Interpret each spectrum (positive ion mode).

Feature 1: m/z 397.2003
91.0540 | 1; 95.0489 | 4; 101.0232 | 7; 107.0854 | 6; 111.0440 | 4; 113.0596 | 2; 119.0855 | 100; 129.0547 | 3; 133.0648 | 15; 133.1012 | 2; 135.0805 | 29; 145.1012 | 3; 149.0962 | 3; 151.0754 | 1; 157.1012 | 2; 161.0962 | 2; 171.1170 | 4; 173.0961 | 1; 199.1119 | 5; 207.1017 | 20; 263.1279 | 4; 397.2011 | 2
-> Likely formula C24H28O5 ([M+H]+, ion C24H29O5+). Retention time: 345 s.

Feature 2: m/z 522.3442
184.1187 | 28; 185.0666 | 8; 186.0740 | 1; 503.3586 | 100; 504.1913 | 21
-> Best ion formula, uncertain: C26H51NO7P+. What was isolated is the M+2 isotope of that ion. Retention time: 402 s.

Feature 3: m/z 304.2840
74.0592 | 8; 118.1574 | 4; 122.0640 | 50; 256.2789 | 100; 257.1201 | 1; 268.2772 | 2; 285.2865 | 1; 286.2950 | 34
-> Best ion formula, uncertain: C17H38NO3+. A better scan would help confirm this. Some main peaks are unassigned, so the spectrum may be mixed. Retention time: 371 s.

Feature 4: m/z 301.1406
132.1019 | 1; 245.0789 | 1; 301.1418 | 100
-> Mass differences fit C4H8 to 245.0789. Best ion formula, uncertain: C16H22NaO4+. A better scan would help confirm this. Retention time: 340 s.

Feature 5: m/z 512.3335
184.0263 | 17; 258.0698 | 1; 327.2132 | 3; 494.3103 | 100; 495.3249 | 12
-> The ion is C24H51NO8P+. A better scan would help confirm this. Some main peaks are unassigned, so the spectrum may be mixed. Retention time: 397 s.

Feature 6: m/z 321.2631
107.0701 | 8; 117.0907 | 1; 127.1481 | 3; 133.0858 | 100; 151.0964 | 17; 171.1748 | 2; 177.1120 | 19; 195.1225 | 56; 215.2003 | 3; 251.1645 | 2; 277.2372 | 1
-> [M+H]+ of C17H36O5; best candidate, uncertain: 2-[2-[2-(2-nonoxyethoxy)ethoxy]ethoxy]ethanol, CCCCCCCCCOCCOCCOCCOCCO. Likely class: Organooxygen compounds. Retention time: 336 s.
Chance of each structure for C17H36O5 [M+H]+: 2-[2-[2-(2-nonoxyethoxy)ethoxy]ethoxy]ethanol, CCCCCCCCCOCCOCCOCCOCCO: 0.70; 2-[2-[2-[2-(7-methyloctoxy)ethoxy]ethoxy]ethoxy]ethanol, CC(C)CCCCCCOCCOCCOCCOCCO: 0.03; something else: 0.27

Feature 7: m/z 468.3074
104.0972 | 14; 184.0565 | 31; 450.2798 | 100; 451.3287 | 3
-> The ion is C22H47NO7P+. A better scan would help confirm this. Some main peaks are unassigned, so the spectrum may be mixed. Retention time: 377 s.

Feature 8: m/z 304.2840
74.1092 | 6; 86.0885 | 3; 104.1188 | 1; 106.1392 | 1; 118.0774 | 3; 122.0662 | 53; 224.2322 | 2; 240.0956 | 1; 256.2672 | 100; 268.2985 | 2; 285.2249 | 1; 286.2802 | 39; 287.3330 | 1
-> Best ion formula, uncertain: C17H38NO3+. A better scan would help confirm this. Some main peaks are unassigned, so the spectrum may be mixed. Retention time: 385 s.

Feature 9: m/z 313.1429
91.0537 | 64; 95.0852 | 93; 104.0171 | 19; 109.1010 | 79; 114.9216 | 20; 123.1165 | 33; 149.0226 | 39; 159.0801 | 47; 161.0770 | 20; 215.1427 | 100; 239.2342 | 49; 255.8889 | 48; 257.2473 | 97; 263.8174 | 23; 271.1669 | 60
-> Tentatively Benzyl butyl phthalate, CCCCOC(=O)c1ccccc1C(=O)OCc1ccccc1 or a related isomer (C19H20O4, [M+H]+). Likely class: Benzene and substituted derivatives. Retention time: 341 s.
Chance of each structure for C19H20O4 [M+H]+: Benzyl butyl phthalate, CCCCOC(=O)c1ccccc1C(=O)OCc1ccccc1: 0.50; something else: 0.50

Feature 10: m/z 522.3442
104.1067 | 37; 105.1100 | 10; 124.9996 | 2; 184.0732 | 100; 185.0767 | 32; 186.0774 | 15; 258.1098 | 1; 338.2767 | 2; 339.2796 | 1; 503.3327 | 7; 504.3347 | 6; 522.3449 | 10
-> Tentatively the lipid LPC 18:2 (C26H50NO7P, [M+H]+). What was isolated is the M+2 isotope of that ion. Retention time: 402 s.

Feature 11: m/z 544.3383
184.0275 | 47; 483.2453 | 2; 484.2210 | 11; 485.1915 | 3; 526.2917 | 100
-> The ion is C28H51NO7P+. A better scan would help confirm this. Some main peaks are unassigned, so the spectrum may be mixed. Retention time: 392 s.

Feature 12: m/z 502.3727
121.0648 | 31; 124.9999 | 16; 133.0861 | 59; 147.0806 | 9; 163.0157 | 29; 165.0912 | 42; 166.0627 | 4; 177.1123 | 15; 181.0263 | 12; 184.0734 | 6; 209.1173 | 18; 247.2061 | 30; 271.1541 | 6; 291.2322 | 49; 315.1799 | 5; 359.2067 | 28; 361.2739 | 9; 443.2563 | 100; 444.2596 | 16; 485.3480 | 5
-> Best ion formula, uncertain: C27H52NO7+. Retention time: 404 s.

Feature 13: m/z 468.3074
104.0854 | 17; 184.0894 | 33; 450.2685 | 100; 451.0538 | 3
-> The ion is C22H47NO7P+. A better scan would help confirm this. Some main peaks are unassigned, so the spectrum may be mixed. Retention time: 365 s.

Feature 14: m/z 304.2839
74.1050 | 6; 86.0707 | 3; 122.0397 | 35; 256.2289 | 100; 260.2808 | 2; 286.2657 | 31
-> Best ion formula, uncertain: C17H38NO3+. A better scan would help confirm this. Retention time: 358 s.

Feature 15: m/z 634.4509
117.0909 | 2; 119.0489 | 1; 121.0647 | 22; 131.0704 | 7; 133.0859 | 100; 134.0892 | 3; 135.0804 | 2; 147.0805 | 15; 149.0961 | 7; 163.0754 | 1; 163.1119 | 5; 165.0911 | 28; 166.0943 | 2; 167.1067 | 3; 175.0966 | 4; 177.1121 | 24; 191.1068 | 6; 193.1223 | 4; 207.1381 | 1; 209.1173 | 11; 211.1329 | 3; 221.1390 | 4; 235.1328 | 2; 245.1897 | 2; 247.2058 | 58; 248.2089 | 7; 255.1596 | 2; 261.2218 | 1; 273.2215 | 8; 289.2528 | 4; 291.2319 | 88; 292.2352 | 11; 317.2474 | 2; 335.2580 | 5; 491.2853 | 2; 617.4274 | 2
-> [M+NH4]+ of C33H60O10; best candidate, uncertain: Nonoxynol-9, CCCCCCCCCc1ccc(OCCOCCOCCOCCOCCOCCOCCOCCOCCO)cc1. Likely class: Phenol ethers. Retention time: 382 s.
Chance of each structure for C33H60O10 [M+NH4]+: Nonoxynol-9, CCCCCCCCCc1ccc(OCCOCCOCCOCCOCCOCCOCCOCCOCCO)cc1: 0.53; CCC(C)CCC(CC)c1ccc(OCCOCCOCCOCCOCCOCCOCCOCCOCCO)cc1: 0.07; CCC(C)CC(C)(CC)c1ccc(OCCOCCOCCOCCOCCOCCOCCOCCOCCO)cc1: 0.06; CCCCCCC(C)(C)c1ccc(OCCOCCOCCOCCOCCOCCOCCOCCOCCO)cc1: 0.05; something else: 0.29

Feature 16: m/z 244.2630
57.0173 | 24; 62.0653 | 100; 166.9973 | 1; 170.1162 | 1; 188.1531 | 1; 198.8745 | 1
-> Best ion formula, uncertain: C15H34NO+. Some main peaks are unassigned, so the spectrum may be mixed. Retention time: 358 s.

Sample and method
Sample origin: Homo sapiens
This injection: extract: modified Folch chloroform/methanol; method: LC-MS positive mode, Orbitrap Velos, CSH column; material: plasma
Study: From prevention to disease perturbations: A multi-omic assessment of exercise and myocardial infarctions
